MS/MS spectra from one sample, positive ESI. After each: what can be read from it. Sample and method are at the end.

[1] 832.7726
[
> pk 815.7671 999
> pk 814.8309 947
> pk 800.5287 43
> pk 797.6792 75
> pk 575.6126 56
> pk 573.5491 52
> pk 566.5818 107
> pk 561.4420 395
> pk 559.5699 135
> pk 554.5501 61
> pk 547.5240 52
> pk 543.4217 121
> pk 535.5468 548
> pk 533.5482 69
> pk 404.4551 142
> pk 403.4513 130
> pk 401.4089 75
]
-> Best ion formula, uncertain: C53H102NO5+. RT 1695 s.

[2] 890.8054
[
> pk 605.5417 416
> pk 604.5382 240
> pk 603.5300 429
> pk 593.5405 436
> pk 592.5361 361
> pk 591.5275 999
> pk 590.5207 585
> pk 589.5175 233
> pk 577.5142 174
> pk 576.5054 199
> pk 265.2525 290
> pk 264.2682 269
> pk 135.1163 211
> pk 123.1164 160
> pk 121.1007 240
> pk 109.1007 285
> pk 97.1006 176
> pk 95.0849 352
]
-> Ion formula C56H106NO6+; adduct and structure open. What was isolated is the M+2 isotope of that ion. RT 1697 s.

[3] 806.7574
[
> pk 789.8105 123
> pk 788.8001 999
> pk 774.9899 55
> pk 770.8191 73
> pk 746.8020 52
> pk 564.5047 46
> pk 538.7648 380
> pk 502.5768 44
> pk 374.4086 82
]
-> Best ion formula, uncertain: C51H100NO5+. RT 1697 s.

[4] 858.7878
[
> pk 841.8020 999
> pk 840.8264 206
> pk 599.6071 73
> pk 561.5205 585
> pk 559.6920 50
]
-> Best ion formula, uncertain: C55H104NO5+. A better scan would help confirm this. Some main peaks are unassigned, so the spectrum may be mixed. RT 1699 s.

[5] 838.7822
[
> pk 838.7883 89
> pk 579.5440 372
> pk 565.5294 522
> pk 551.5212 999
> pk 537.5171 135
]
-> Best ion formula, uncertain: C52H104NO6+. A better scan would help confirm this. RT 1699 s.

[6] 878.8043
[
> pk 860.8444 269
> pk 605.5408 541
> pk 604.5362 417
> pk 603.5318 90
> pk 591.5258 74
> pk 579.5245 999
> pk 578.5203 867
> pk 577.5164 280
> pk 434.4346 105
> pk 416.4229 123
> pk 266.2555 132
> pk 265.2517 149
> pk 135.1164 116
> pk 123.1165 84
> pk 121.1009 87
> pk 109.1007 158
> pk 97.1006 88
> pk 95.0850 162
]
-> Best ion formula, uncertain: C55H106NO6+. What was isolated is the M+2 isotope of that ion. RT 1701 s.

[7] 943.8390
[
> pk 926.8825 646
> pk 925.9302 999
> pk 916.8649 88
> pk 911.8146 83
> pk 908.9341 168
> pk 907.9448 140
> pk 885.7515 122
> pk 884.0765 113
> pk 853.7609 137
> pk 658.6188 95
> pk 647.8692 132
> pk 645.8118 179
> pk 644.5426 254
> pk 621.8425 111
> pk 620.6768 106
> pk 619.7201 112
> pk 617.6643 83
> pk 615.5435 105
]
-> Ion formula C59H111N2O6+; adduct and structure open. Another ion of the same compound would help confirm this. RT 1702 s.

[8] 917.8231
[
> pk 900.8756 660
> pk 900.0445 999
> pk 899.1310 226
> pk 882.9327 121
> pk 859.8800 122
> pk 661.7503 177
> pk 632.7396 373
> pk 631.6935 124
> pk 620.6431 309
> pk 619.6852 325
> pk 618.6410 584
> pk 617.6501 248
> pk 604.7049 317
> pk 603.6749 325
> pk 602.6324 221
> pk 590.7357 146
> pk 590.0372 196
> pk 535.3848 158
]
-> Best ion formula, uncertain: C57H109N2O6+. Another ion of the same compound would help confirm this. RT 1704 s.

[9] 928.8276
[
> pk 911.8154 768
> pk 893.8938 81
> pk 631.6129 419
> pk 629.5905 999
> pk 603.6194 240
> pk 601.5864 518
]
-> Best ion formula, uncertain: C59H110NO6+. A better scan would help confirm this. RT 1705 s.

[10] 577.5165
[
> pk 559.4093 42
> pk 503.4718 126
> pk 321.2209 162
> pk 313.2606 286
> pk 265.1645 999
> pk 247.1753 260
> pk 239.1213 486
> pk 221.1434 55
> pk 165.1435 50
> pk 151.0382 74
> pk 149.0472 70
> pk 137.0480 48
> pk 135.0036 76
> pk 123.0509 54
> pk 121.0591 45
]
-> Ion formula C37H69O4+; adduct and structure open. A better scan would help confirm this. RT 1706 s.

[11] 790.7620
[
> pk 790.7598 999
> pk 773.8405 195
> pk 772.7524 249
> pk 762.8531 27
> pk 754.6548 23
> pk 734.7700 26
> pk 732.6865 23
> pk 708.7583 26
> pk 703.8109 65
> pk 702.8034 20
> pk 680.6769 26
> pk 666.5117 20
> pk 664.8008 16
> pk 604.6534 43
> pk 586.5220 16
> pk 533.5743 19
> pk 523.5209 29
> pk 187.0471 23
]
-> Tentatively the lipid Cer 51:2;O3 (C51H99NO4, [M+H]+). RT 1708 s.

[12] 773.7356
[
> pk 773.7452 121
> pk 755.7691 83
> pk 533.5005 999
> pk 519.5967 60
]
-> Best ion formula, uncertain: C51H97O4+. Another ion of the same compound would help confirm this. Some main peaks are unassigned, so the spectrum may be mixed. RT 1709 s.

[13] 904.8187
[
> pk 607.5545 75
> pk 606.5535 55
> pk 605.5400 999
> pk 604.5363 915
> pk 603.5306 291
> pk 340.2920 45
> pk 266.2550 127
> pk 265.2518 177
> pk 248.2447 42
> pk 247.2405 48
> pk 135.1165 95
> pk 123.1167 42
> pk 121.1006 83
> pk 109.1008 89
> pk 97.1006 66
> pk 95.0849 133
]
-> Best ion formula, uncertain: C57H108NO6+. What was isolated is the M+2 isotope of that ion. RT 1710 s.

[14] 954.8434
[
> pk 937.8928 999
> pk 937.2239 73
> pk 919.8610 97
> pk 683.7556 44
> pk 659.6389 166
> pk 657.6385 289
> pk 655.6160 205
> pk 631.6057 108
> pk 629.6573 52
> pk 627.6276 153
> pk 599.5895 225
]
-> Best ion formula, uncertain: C61H112NO6+. RT 1713 s.

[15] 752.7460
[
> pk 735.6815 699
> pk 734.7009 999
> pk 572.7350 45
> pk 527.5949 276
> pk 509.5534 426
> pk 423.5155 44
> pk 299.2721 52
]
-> Best ion formula, uncertain: C48H98NO4+. A better scan would help confirm this. RT 1717 s.

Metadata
Source given for the study: soil microbial community
Mass spectrometer: LTQ Orbitrap Velos Pro
Study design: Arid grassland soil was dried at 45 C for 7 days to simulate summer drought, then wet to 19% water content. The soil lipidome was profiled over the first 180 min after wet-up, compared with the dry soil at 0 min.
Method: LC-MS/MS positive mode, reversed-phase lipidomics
Material: arid grassland soil
Treatment: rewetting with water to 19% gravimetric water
Time: 20 min after wet-up
Study: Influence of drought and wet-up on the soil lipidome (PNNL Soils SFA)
Keywords: soil lipidomics, drought, wet-up
